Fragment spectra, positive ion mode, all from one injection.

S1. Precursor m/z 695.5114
512.4397 11 / 580.5358 20 / 636.4343 15 (C34H64NNaO6P+ (C3H9N lost)) / 695.5043 100 (C37H73N2NaO6P+ precursor)
The ion is C37H73N2NaO6P+. Elutes at 271 s.

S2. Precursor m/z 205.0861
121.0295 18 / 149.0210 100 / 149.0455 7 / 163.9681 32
Best ion formula, uncertain: C12H13O3+. Much of the strong signal is not assigned to this ion. Elutes at 305 s.

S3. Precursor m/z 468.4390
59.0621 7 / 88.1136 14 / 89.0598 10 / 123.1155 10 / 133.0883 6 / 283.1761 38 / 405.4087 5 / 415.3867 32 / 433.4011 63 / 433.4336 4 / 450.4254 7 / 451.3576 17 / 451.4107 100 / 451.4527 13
Precursor loses H2O + NH3 to 433.4011. Fragments with one fitting formula: 89.0598 C4H9O2+. Elutes at 309 s.

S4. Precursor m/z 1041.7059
264.2679 5 (C18H34N+) / 502.4912 5 / 520.5085 41 / 538.5128 8 / 682.5633 7 (C40H76NO7+) / 844.6174 15 (C46H86NO12+ (C6H15NO6 lost)) / 862.6112 7 (C42H88NO16+ (C10H13NO2 lost)) / 862.6362 6 (C50H88NO10+ (C2H13NO8 lost)) / 1006.6653 56 (C52H96NO17+ (H2O + NH3 lost)) / 1024.6733 100 (C52H98NO18+ (NH3 lost)) / 1041.7118 11 (C52H101N2O18+ precursor)
Likely formula C52H97NO18 ([M+NH4]+, ion C52H101N2O18+). Class: Sphingolipids. Elutes at 342 s.
Chance of each structure for C52H97NO18 [M+NH4]+: CCCCCCCCCCCCCC=CC(O)C(COC1OC(CO)C(OC2OC(CO)C(OC3OC(CO)C(O)C(O)C3O)C(O)C2O)C(O)C1O)NC(=O)CCCCCCCCCCCCCCC: 30% | iGb3Cer d18:0/16:1, CCCCCCCCCC=CCCCCC(=O)NC(COC1OC(CO)C(OC2OC(CO)C(O)C(OC3OC(CO)C(O)C(O)C3O)C2O)C(O)C1O)C(O)CCCCCCCCCCCCCCC: 9% | CCCCCCCCCCCCCC=CC(O)C(COC1OC(COC2OC(COC3OC(CO)C(O)C(O)C3O)C(O)C(O)C2O)C(O)C(O)C1O)NC(=O)CCCCCCCCCCCCCCC: 6% | CCCCCCCCCCC=CCCCCCCCCCCCC(=O)NC(COC1OC(CO)C(OC2OC(CO)C(OC3OC(CO)C(O)C(O)C3O)C(O)C2O)C(O)C1O)C(O)CCCCCCC: 3% | something else: 52%

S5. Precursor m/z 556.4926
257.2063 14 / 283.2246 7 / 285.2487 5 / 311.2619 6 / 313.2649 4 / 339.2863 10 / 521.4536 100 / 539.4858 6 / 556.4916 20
Precursor loses H2O + NH3 to 521.4536. Candidate ion formulas, none certain: C33H66NO5+, score 0.60. Top candidate: [M+NH4]+ of C33H62O5. Elutes at 414 s.

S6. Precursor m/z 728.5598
294.3147 2 (C20H40N+) / 307.2998 2 (C21H39O+) / 337.2736 45 (C21H37O3+) / 339.2881 2 (C21H39O3+) / 392.2925 26 / 460.2805 4 (C23H43NO6P+) / 587.5377 16 (C39H71O3+ (C2H8NO4P lost)) / 710.5486 2 (C41H77NO6P+ (H2O lost)) / 728.5577 100 (C41H79NO7P+ precursor)
Tentatively the lipid PE O-36:3 (C41H78NO7P, [M+H]+). Elutes at 437 s.

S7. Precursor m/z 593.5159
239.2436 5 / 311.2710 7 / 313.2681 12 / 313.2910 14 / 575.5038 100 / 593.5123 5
Precursor loses H2O to 575.5038. Candidate ion formulas, none certain: C36H70N2O2P+, score 0.16. Elutes at 460 s.

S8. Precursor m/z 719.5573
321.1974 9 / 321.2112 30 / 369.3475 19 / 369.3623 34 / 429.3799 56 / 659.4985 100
Best ion formula, uncertain: C45H76NaO5+. Another ion of the same compound would help confirm this. Elutes at 487 s.

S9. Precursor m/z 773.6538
264.2688 2 (C18H34N+) / 614.6229 17 (C42H80NO+ (C2H10NO5P lost)) / 632.6321 56 (C42H82NO2+ (C2H8NO4P lost)) / 755.6459 6 (C44H88N2O5P+ (H2O lost)) / 773.6509 100 (C44H90N2O6P+ precursor)
Tentatively the lipid PE-Cer 42:1;O2 (C44H89N2O6P, [M+H]+). Elutes at 497 s.

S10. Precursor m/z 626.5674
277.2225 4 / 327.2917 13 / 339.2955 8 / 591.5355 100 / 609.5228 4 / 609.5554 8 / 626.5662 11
Candidate ion formulas, none certain: C38H76NO5+, score 0.19. Elutes at 499 s.

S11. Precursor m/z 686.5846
149.0231 26 / 167.0366 6 / 279.1560 29 / 296.1892 5 / 370.3460 6 (C26H44N+) / 385.3312 11 / 391.2865 100 / 408.3113 7 / 576.5041 5 / 651.5583 13 / 669.6071 11
Likely the lipid Cer 42:2;O2 (C42H81NO3, [M+K]+). Another ion of the same compound would help confirm this. Elutes at 509 s.

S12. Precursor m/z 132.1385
58.0684 7 / 72.0780 10 / 86.0973 89 (C5H12N+ (C2H6O lost)) / 100.1145 4 / 114.1235 7 / 115.1386 11 / 132.1376 100 (C7H18NO+ precursor)
Best ion formula, uncertain: C7H18NO+. The call may need more than this one scan. Elutes at 511 s.

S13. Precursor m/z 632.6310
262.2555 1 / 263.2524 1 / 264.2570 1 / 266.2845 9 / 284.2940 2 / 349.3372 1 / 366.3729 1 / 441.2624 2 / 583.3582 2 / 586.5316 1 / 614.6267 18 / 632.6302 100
Candidate ion formulas, none certain: C42H82NO2+, score 0.62. Under C42H82NO2+: fragments: 614.6267 C42H80NO+, 366.3729 C24H48NO+, 284.2940 C18H38NO+, 266.2845 C18H36N+. Elutes at 519 s.

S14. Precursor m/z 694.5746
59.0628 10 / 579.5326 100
Reads as inorganic or metal-containing ion. Elutes at 521 s.

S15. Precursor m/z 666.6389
252.2678 5 (C17H34N+) / 264.2643 21 / 339.2922 5 / 367.3220 5 (C23H43O3+) / 599.5752 5 (C41H75O2+ (CH9NO2 lost)) / 617.5803 4 / 618.6567 4 / 630.6089 15 / 631.5695 25 / 648.6284 100 (C42H82NO3+ (H2O lost)) / 666.6422 40 (C42H84NO4+ precursor)
Tentatively the lipid Cer 42:1;O3 (C42H83NO4, [M+H]+). The call may need more than this one scan. Elutes at 522 s.

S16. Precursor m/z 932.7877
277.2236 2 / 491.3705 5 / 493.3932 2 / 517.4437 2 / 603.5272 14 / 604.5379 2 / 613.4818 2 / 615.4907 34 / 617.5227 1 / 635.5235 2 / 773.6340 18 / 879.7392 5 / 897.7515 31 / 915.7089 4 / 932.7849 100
The ion is C57H106NO8+. Elutes at 528 s.

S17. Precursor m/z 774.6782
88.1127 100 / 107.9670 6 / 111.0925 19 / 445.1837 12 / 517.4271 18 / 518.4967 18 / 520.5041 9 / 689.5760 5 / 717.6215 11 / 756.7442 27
Fragments with one fitting formula: 111.0925 C6H11N2+, 88.1127 C5H14N+. Elutes at 568 s.

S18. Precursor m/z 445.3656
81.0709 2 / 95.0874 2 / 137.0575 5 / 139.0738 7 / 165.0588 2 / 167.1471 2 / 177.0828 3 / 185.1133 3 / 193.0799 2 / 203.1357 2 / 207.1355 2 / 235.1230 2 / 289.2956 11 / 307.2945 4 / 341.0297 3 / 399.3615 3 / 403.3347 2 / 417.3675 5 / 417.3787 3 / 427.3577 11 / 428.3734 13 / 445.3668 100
Best ion formula, uncertain: C29H49O3+. The call may need more than this one scan. Elutes at 578 s.

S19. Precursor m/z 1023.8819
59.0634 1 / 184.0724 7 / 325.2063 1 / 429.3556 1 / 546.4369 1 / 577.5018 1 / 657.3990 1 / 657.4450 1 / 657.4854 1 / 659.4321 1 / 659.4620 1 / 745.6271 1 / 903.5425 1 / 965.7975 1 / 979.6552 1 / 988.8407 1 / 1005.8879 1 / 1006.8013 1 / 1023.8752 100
Best ion formula, uncertain: C61H120N2O7P+. Elutes at 580 s.

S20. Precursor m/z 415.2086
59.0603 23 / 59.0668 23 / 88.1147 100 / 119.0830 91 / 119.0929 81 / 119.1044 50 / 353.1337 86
Best ion formula, uncertain: C22H32NaO6+. Elutes at 580 s.

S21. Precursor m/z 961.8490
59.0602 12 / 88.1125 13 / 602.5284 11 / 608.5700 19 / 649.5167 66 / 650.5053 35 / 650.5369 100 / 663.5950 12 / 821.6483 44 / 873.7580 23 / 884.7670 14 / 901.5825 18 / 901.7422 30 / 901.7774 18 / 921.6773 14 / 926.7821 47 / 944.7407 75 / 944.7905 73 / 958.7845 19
Best ion formula, uncertain: C59H113N2O7+. Another ion of the same compound would help confirm this. Elutes at 582 s.

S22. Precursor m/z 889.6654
88.1129 6 / 89.1151 1 / 552.5009 1 / 573.4935 1 / 574.4843 2 (C39H67K+•) / 575.5024 1 (C37H67O4+) / 576.5031 4 (C39H69K+•) / 578.5228 1 / 590.4705 1 / 601.5156 6 (C39H69O4+) / 602.5182 13 (C41H71K+•) / 603.5223 1 / 603.5428 1 / 604.5323 3 (C41H73K+•) / 823.6899 1 / 830.7248 1 / 871.8217 1 / 872.7274 1 / 872.7553 1 / 874.6889 1 / 886.8181 1 / 889.6671 100 (C55H94KO6+ precursor)
Best ion formula, uncertain: C55H94KO6+. Elutes at 591 s.

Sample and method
Run type: pooled QC
Method: positive mode QTOF lipidomics
Study: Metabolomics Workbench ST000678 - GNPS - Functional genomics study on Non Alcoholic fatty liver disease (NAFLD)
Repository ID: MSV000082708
